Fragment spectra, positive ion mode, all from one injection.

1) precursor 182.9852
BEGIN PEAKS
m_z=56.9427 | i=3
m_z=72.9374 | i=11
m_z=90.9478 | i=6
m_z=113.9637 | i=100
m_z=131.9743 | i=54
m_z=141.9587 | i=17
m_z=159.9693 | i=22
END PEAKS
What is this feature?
Reads as inorganic or metal-containing ion. tR 3.8 min.

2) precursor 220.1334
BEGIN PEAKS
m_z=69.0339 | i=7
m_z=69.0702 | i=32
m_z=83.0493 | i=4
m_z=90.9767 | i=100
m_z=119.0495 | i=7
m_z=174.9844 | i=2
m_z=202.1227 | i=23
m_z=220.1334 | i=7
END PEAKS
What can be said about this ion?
Peaks explained: 202.1227 C13H16NO+, 119.0495 C8H7O+, 69.0702 C5H9+. C13H18NO2+; most likely C13H17NO2 as [M+H]+. No structure assigned. Some main peaks are unassigned, so the spectrum may be mixed. tR 3.8 min.

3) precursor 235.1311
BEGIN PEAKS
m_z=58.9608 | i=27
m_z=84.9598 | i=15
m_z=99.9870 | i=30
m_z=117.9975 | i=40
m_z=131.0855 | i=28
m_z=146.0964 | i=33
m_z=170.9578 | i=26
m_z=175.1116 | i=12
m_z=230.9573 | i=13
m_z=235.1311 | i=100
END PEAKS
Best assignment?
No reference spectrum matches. No formula scored well. By mass alone: 131.0855 C10H11+. tR 3.9 min.

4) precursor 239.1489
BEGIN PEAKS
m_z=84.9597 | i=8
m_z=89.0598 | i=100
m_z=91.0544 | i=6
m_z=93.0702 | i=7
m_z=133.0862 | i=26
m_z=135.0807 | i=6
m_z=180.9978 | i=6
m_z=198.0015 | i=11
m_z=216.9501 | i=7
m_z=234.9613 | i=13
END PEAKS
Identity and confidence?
Fragments: 135.0807 C9H11O+, 133.0862 C6H13O3+, 93.0702 C7H9+, 89.0598 C4H9O2+. Likely pentaethylene glycol, OCCOCCOCCOCCOCCO (C10H22O6, [M+H]+). Class: Organooxygen compounds. tR 3.9 min.
Chance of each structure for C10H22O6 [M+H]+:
pentaethylene glycol, OCCOCCOCCOCCOCCO: 0.70
other: 0.30

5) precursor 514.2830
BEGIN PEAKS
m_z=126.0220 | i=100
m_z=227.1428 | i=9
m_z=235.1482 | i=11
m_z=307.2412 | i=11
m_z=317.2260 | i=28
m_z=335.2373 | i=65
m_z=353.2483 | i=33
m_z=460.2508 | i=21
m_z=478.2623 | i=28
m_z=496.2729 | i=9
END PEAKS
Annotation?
Fragments: 335.2373 C24H31O+, 126.0220 C2H8NO3S+. Tentatively 7-oxo-taurodeoxycholate, CC(CCC(=O)NCCS(=O)(=O)O)C1CCC2C3C(=O)CC4CC(O)CCC4(C)C3CC(O)C12C (C26H43NO7S, [M+H]+). Class: Steroids and steroid derivatives. tR 3.8 min.
Chance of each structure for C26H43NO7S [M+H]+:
7-oxo-taurodeoxycholate, CC(CCC(=O)NCCS(=O)(=O)O)C1CCC2C3C(=O)CC4CC(O)CCC4(C)C3CC(O)C12C: 0.51
other: 0.49

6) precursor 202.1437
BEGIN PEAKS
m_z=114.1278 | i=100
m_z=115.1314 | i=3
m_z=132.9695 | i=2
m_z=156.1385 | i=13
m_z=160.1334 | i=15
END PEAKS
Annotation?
Fragments: 160.1334 C8H18NO2+, 156.1385 C9H18NO+, 114.1278 C7H16N+. Likely N-Acetylaminooctanoic acid, CCCCCCC(NC(C)=O)C(=O)O (C10H19NO3, [M+H]+). Class: Carboxylic acids and derivatives. tR 3.9 min.
Chance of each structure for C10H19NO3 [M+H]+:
N-Acetylaminooctanoic acid, CCCCCCC(NC(C)=O)C(=O)O: 0.73
other: 0.27

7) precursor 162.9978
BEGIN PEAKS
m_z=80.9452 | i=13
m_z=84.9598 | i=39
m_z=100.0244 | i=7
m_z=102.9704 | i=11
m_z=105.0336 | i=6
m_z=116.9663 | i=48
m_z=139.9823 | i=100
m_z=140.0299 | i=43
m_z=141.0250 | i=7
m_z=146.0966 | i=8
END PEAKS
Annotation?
Reads as inorganic or metal-containing ion. A better scan would help confirm this. tR 3.9 min.

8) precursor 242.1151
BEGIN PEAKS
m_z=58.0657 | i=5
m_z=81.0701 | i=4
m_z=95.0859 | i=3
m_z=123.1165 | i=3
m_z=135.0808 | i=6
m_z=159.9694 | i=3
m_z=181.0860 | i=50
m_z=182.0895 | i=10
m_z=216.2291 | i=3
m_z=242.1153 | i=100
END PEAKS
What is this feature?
Best ion formula, uncertain: C13H17NNaO2+. This ion alone may not settle the call. tR 3.8 min.

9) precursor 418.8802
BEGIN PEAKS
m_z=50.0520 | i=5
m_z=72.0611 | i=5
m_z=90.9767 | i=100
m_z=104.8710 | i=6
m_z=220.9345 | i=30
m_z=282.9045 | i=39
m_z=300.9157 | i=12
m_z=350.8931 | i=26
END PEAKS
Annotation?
Reads as inorganic or metal-containing ion. tR 3.9 min.

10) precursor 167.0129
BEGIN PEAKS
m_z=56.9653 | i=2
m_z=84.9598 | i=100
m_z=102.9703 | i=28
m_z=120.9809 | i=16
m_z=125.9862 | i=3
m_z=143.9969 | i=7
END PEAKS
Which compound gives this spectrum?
Reads as inorganic or metal-containing ion. tR 3.9 min.

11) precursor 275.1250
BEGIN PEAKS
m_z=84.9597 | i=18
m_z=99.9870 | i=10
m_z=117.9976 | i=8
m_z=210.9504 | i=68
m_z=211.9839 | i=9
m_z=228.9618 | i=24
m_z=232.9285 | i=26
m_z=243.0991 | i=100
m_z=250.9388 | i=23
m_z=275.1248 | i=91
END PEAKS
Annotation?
Best ion formula, uncertain: C14H20NaO4+. tR 3.8 min.

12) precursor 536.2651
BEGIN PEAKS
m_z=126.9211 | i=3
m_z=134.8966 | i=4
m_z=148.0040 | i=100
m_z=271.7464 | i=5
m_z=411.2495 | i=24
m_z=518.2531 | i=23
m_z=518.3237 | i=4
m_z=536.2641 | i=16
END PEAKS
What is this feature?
Peaks explained: 518.2531 C26H41NNaO6S+, 411.2495 C24H36NaO4+. [M+Na]+ of C26H43NO7S; a weak lead is CC(CCC(=O)NCCS(=O)(=O)O)C1CCC2C3C(O)CC4CC(O)CCC4(C)C3CC(=O)C12C or something close to it. Class: Steroids and steroid derivatives. tR 3.9 min.

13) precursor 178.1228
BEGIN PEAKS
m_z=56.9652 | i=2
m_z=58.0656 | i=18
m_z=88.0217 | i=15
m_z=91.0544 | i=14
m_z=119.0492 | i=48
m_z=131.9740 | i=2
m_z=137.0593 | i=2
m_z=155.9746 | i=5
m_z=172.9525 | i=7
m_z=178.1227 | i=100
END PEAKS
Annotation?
C11H16NO+; most likely C11H16NO as [M]+. No structure assigned. A better scan would help confirm this. tR 3.8 min.
Chance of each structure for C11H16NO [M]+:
(2-formylphenyl)methyl-trimethylazanium, C[N+](C)(C)Cc1ccccc1C=O: 0.31
trimethyl(phenacyl)azanium, C[N+](C)(C)CC(=O)c1ccccc1: 0.12
(3-formylphenyl)methyl-trimethylazanium, C[N+](C)(C)Cc1cccc(C=O)c1: 0.11
(4-formylphenyl)methyl-trimethylazanium, C[N+](C)(C)Cc1ccc(C=O)cc1: 0.09
other: 0.37

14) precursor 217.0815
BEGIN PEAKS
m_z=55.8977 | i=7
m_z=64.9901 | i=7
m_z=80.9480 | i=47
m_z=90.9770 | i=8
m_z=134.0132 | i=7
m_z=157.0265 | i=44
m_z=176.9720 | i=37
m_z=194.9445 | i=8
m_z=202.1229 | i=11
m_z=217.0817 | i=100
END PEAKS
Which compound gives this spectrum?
Best ion formula, uncertain: C8H13N2O5+. Possibly formed in the source. tR 4.0 min.

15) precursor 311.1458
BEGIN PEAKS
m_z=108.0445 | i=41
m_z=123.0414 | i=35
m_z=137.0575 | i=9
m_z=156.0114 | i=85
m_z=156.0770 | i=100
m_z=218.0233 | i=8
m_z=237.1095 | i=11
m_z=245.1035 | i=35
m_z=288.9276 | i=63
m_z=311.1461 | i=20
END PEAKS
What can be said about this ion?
Best ion formula, uncertain: C14H24NaO6+. This spectrum alone may not be enough to confirm it. tR 3.8 min.

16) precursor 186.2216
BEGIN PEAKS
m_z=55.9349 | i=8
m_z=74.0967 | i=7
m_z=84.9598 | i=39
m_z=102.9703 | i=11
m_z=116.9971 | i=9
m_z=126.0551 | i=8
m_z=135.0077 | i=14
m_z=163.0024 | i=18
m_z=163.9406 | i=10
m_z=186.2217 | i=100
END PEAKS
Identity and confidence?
Best ion formula, uncertain: C12H28N+. This spectrum alone may not be enough to confirm it. tR 3.8 min.

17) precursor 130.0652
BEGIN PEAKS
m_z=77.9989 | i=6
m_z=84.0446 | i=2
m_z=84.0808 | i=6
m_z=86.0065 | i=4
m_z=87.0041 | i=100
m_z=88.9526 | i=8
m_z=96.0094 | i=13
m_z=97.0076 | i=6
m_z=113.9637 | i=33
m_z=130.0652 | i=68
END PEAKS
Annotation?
Best ion formula, uncertain: C9H8N+. Possibly formed in the source. Some main peaks are unassigned, so the spectrum may be mixed. tR 3.7 min.

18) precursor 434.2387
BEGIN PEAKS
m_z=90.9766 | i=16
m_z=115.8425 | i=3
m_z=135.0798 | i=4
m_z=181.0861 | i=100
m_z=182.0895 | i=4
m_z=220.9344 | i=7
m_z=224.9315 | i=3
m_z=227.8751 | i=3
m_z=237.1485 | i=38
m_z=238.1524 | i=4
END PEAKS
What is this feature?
C20H36NO9+; most likely C20H32O9 as [M+NH4]+. No structure assigned. A better scan would help confirm this. tR 4.0 min.

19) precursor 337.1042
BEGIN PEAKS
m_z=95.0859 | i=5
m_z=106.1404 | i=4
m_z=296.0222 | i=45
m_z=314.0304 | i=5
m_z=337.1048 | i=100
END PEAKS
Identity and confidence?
Best ion formula, uncertain: C18H18NaO5+. A better scan would help confirm this. tR 3.7 min.

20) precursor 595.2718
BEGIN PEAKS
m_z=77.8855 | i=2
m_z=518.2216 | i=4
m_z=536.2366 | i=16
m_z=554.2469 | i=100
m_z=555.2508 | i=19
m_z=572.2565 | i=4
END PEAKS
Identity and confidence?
Best ion formula, uncertain: C26H47N2O9S2+. This ion alone may not settle the call. tR 3.8 min.

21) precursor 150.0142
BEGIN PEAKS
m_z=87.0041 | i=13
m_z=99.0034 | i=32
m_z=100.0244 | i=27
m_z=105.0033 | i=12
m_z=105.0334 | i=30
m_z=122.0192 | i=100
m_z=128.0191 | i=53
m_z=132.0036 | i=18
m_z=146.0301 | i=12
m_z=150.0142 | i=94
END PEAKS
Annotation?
Reads as magnesium adduct ion (MgC4H7O3Na+). tR 4.0 min.

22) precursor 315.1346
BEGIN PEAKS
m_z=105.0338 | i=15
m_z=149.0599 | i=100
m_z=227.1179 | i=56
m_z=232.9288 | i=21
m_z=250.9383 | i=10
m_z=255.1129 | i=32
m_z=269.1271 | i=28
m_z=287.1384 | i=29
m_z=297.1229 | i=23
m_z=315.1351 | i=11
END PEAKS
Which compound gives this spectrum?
Fragment formulas: 287.1384 C16H19N2O3+, 255.1129 C15H15N2O2+, 227.1179 C14H15N2O+, 149.0599 C9H9O2+. C17H19N2O4+; most likely C17H18N2O4 as [M+H]+. No structure assigned. tR 3.8 min.
Chance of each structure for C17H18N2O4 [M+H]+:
C=CC1=C(C)C(=O)NC1=Cc1[nH]c(C=O)c(CCC(=O)O)c1C: 0.20
C=CC1=C(C)C(=Cc2[nH]c(C=O)c(CCC(=O)O)c2C)NC1=O: 0.09
other: 0.71

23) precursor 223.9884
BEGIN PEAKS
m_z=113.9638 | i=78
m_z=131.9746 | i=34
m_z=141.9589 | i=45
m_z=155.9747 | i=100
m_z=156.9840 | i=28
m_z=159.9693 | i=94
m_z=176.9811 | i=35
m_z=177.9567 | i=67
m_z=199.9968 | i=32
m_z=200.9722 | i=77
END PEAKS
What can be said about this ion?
Reads as inorganic or metal-containing ion. tR 3.8 min.

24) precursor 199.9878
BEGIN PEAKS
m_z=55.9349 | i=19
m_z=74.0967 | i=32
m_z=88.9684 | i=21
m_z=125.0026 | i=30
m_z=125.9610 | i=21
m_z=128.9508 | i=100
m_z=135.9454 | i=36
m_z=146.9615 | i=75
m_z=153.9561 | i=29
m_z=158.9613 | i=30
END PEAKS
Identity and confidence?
Reads as inorganic or metal-containing ion. tR 3.9 min.

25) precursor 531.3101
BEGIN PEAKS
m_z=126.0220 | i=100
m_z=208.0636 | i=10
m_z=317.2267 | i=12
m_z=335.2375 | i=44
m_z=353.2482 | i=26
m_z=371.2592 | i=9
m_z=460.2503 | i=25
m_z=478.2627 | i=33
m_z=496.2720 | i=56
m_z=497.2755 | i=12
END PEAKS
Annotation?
Main product ions: 496.2720 C26H42NO6S+, 478.2627 C26H40NO5S+, 460.2503 C26H38NO4S+, 126.0220 C2H8NO3S+. Best ion formula, uncertain: C26H47N2O7S+. Class: Steroids and steroid derivatives. tR 3.8 min.
Chance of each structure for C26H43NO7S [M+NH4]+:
CC(CCC(=O)NCCS(=O)(=O)O)C1CCC2C3C(=O)C(O)C4CC(O)CCC4(C)C3CCC12C (in silico): 0.14
other: 0.86

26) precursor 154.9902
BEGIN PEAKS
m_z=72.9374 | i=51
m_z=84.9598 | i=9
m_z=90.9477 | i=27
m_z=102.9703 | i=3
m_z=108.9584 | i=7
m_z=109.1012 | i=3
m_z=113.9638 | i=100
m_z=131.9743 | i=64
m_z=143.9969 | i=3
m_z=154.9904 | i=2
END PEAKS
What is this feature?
Reads as inorganic or metal-containing ion. tR 3.9 min.

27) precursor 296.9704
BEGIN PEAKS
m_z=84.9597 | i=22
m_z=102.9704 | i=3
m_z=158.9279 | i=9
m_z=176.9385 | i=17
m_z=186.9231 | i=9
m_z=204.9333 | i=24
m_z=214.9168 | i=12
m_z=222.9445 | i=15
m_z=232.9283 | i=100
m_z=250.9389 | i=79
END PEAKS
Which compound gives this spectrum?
Reads as inorganic or metal-containing ion. tR 3.8 min.

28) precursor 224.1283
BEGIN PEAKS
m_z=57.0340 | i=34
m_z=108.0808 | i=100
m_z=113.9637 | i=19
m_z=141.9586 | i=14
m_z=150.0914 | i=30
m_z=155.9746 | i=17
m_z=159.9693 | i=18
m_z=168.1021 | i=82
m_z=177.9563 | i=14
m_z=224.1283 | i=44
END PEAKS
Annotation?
Fragment formulas: 168.1021 C9H14NO2+, 108.0808 C7H10N+. Best ion formula, uncertain: C12H18NO3+. tR 4.0 min.

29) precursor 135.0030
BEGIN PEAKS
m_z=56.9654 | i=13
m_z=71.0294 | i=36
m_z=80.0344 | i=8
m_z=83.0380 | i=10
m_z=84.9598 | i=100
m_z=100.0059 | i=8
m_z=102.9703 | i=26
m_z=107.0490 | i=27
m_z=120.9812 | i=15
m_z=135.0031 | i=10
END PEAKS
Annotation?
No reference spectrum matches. No formula scored well. tR 4.0 min.

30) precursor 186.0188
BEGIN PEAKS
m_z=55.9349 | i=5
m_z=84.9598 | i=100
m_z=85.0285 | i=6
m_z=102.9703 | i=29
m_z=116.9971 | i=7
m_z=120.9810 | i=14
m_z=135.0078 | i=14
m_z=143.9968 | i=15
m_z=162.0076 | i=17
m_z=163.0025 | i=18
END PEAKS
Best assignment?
Reads as calcium adduct ion (CaC4H8N3O3+). tR 4.0 min.
